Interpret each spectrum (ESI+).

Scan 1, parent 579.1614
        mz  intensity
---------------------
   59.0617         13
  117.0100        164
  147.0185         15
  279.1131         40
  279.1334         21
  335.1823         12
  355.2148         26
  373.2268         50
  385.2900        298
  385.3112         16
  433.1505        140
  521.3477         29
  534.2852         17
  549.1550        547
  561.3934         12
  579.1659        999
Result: Best ion formula, uncertain: C36H30NaO2P2+. Another ion of the same compound would help confirm this. It comes off at 1.8 min.

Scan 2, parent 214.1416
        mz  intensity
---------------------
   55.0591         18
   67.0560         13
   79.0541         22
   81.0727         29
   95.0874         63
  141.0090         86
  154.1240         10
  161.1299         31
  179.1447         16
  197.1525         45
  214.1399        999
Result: Composition C9H21NNaO3+; not identified further. Another ion of the same compound would help confirm this. It comes off at 0.5 min.

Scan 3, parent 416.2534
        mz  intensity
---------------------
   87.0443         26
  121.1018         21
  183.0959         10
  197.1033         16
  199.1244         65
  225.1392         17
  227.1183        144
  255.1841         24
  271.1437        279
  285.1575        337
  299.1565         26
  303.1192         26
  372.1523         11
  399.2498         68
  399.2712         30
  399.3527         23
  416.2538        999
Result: Low-mass fragments fit 121.1018 C9H13+, 87.0443 C4H7O2+. No confident formula. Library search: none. It comes off at 0.5 min.

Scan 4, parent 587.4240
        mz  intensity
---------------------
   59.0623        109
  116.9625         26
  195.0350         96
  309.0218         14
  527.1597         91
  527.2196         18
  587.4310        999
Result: Best ion formula, uncertain: C31H59N2O8+. Another ion of the same compound would help confirm this. It comes off at 1.6 min.

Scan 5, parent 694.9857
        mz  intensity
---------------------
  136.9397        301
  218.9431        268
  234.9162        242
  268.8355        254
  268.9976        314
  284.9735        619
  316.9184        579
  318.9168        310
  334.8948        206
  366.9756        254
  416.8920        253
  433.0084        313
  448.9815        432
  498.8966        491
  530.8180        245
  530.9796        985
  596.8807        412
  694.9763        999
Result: Likely inorganic or metal-containing ion. It comes off at 0.4 min.

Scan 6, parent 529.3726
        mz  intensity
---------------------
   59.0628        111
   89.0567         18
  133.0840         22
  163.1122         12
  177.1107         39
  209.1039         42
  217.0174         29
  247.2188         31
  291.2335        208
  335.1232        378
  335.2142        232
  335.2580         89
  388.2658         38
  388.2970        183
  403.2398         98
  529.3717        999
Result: Best ion formula, uncertain: C29H53O8+. Another ion of the same compound would help confirm this. It comes off at 1.5 min.

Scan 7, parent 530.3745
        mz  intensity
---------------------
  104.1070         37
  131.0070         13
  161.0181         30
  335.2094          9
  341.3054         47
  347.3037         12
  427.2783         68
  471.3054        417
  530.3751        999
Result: Losses from the precursor: C3H9N to 471.3054. Low-mass fragments fit 104.1070 C5H14NO+. No confident formula. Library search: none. It comes off at 2.5 min.

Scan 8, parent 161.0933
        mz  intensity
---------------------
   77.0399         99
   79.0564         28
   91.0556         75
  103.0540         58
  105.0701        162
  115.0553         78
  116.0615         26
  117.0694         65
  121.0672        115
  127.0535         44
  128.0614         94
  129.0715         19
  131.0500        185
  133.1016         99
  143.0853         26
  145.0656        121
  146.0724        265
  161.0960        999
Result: Low-mass fragments fit 105.0701 C8H9+, 103.0540 C8H7+. No confident formula. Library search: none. It comes off at 1.0 min.

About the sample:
Organism or sample type: Homo sapiens
Method: positive mode QTOF
Material: fasted plasma
Clinical group: bipolar disorder (type I)
Title: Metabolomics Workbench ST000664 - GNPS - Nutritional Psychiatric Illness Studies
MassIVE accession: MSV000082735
